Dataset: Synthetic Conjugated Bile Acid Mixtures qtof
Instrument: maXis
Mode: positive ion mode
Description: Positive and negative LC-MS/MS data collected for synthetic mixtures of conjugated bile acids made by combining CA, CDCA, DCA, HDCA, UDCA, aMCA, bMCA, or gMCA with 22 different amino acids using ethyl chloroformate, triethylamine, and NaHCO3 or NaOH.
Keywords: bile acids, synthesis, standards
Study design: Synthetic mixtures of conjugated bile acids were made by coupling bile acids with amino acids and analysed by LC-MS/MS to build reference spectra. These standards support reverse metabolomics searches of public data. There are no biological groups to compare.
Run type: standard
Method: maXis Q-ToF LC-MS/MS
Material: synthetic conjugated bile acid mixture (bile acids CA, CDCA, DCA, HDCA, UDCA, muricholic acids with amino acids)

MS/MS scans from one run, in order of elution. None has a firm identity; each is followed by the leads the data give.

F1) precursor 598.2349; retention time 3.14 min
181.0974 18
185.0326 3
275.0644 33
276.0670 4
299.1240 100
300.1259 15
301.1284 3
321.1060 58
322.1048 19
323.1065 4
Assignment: Formula candidates: C24H40NO16+ (score 0.40, explains 98%).

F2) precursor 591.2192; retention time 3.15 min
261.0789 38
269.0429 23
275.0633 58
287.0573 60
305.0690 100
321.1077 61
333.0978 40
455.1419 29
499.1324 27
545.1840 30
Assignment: Precursor loses C2H6O to 545.1840. Formula candidates: C28H35N2O12+ (score 0.10, explains 95%).

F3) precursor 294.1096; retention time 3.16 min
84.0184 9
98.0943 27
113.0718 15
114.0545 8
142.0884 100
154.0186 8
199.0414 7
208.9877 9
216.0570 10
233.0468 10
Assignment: Small ions: 142.0884 C7H12NO2+, 113.0718 C5H9N2O+. Formula candidates: C13H16N3O5+ (score 0.39, explains 75%).

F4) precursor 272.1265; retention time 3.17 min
83.0564 15
99.0517 10
110.9803 7
111.0558 100 C5H7N2O+ loss of C6H11NO4
127.0506 10 C5H7N2O2+ loss of C6H11NO3
137.0348 27 C6H5N2O2+ loss of C5H13NO3
139.0858 8
140.0486 7
155.0462 11 C6H7N2O3+ loss of C5H11NO2
183.0804 13
Assignment: Best ion formula, uncertain: C11H18N3O5+. This scan alone may not settle the call. Estimated probability 0.84.

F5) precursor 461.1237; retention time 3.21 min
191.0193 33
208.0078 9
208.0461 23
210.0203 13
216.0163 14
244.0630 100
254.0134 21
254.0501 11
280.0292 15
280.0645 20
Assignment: Formula candidates: C18H25N2O10S+ (score 0.16, explains 100%).

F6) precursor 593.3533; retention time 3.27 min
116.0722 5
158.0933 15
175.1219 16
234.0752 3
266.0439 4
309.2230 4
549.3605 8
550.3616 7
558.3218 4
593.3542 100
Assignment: Precursor loses H2O + NH3 to 558.3218. Small ions: 116.0722 C5H10NO2+.

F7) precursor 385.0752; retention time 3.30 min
92.0173 31 C2H6NOS+
131.9952 37 C4H6NS2+
146.0278 42 C5H8NO2S+
148.0446 56 C5H10NO2S+
164.0021 91 C4H6NO4S+
164.0375 17 C5H10NO3S+
175.1208 40
192.0340 100 C6H10NO4S+ (*SCC(NC(=O)OCC)C(=O)O)
194.0507 29 C6H12NO4S+ (*SCC(NC(=O)OCC)C(=O)O)
250.0223 20 C8H12NO4S2+ loss of C4H9NO4
Assignment: [M+H]+ of C12H20N2O8S2, probably CCOC(=O)NC(CSSCC(NC(=O)OCC)C(=O)O)C(=O)O. Likely class: Carboxylic acids and derivatives. Estimated probability 0.71.
Ranked candidates for C12H20N2O8S2 [M+H]+: CCOC(=O)NC(CSSCC(NC(=O)OCC)C(=O)O)C(=O)O: 71%; other: 29%

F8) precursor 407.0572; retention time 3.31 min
138.0548 12
182.0447 22
214.0144 22
216.0314 100
231.1151 14
248.0051 12
289.0320 72
290.0179 12 C10H12NO5S2+ loss of C2H8NNaO3
361.0152 13 C10H14N2NaO7S2+ loss of C2H6O
407.0580 83 C12H20N2NaO8S2+ precursor
Assignment: Tentatively CCOC(=O)NC(CSSCC(NC(=O)OCC)C(=O)O)C(=O)O (C12H20N2O8S2, [M+Na]+). Likely class: Carboxylic acids and derivatives. This ion alone may not settle the call. Estimated probability 0.67.

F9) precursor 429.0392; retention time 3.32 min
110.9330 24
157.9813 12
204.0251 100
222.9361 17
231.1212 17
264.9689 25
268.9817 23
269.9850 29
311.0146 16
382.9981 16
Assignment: Precursor loses C2H6O to 382.9981.

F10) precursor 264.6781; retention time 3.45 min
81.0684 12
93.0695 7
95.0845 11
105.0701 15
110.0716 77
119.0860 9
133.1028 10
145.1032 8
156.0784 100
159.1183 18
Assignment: Unknown.

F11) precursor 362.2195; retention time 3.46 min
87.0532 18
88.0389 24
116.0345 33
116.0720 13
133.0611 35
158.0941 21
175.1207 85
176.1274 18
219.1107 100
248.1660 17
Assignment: Small ions: 116.0720 C5H10NO2+, 116.0345 C4H6NO3+, 88.0389 C3H6NO2+.

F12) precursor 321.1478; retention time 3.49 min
130.0641 30
144.0834 33
146.0616 63 C9H8NO+ loss of C7H13NO4
147.0636 15
158.0657 19
159.0949 40
169.0805 19
188.0717 100 C11H10NO2+ loss of C5H11NO3
231.0813 21
311.1839 18
Assignment: Best ion formula, uncertain: C16H21N2O5+. This scan alone may not settle the call. Estimated probability 0.66.

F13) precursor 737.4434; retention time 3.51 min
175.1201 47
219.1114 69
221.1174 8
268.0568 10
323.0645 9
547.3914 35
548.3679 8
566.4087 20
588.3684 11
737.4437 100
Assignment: Unassigned.

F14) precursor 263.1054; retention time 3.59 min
130.0665 23 C9H8N+ loss of C4H7NO4
132.0802 7
142.0672 7 C10H8N+ loss of C3H7NO4
146.0617 15 C9H8NO+ loss of C4H7NO3
157.0779 16 C10H9N2+ loss of C3H6O4
167.0609 11 C11H7N2+ loss of C2H8O4
185.0733 100 C11H9N2O+ loss of C2H6O3
186.0766 10
188.0726 6 C11H10NO2+ loss of C2H5NO2
217.0996 22 C12H13N2O2+ loss of CH2O2
Assignment: Tentatively 3-(1H-indol-3-yl)-2-(methoxycarbonylamino)propanoic acid, COC(=O)NC(Cc1c[nH]c2ccccc12)C(=O)O (C13H14N2O4, [M+H]+). Estimated probability 0.59.
Ranked candidates for C13H14N2O4 [M+H]+: 3-(1H-indol-3-yl)-2-(methoxycarbonylamino)propanoic acid, COC(=O)NC(Cc1c[nH]c2ccccc12)C(=O)O: 59%; other: 41%

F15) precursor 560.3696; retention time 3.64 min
110.0716 41 C5H8N3+
116.0714 13 C5H10NO2+
158.0950 26
170.0942 89 C7H12N3O2+
171.0992 9
175.1200 35
512.3489 10 C30H46N3O4+ loss of CH4O2
542.3661 11 C31H48N3O5+ loss of H2O
547.3861 8
560.3694 100 C31H50N3O6+ precursor
Assignment: Likely formula C31H49N3O6 ([M+H]+, ion C31H50N3O6+). Likely class: Steroids and steroid derivatives. This scan alone may not settle the call. Estimated probability 0.93.
Ranked candidates for C31H49N3O6 [M+H]+: COC(=O)C(Cc1cnc[nH]1)NC(=O)CCC(C)C1CCC2C3C(O)C(O)C4CC(O)CCC4(C)C3CCC12C (in silico): 13%; CC(CCC(=O)O)C1CCC2C3C(O)CC4CC(NC(Cc5cncn5C)C(=O)O)CCC4(C)C3CC(O)C12C: 5%; COC(=O)C(Cc1cnc[nH]1)NC(=O)CCC(C)C1CCC2C3C(O)CC4CC(O)CCC4(C)C3CC(O)C12C (in silico): 4%; other: 78%
